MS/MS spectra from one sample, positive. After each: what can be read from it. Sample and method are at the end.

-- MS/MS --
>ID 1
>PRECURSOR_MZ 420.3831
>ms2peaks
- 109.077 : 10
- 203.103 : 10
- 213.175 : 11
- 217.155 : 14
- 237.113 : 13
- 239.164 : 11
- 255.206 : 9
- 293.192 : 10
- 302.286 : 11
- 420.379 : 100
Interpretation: Ion formula probably C27H50NO2+. A better scan would help confirm this. Retention 521 s.

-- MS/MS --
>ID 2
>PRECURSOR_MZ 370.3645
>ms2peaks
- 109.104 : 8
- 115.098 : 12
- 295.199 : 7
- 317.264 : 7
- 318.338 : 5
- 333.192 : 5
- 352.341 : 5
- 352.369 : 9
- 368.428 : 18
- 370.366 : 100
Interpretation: Ion formula probably C23H48NO2+. A better scan would help confirm this. Retention 522 s.

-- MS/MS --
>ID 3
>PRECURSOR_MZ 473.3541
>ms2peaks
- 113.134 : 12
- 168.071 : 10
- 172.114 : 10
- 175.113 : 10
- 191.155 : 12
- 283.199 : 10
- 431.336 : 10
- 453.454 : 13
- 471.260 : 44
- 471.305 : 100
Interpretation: Ion formula probably C28H50NaO4+. Another ion of the same compound would help confirm this. Some main peaks are unassigned, so the spectrum may be mixed. Retention 523 s.

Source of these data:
Organism or sample type: Homo sapiens
MS platform: maXis
Preparation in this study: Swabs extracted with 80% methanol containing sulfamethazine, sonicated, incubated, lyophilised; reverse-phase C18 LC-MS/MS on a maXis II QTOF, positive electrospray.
Extract: 80% methanol
Treatment: decomposition of donor body outdoors
Clinical group: deceased
Method: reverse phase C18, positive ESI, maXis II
Material: skin swab
Data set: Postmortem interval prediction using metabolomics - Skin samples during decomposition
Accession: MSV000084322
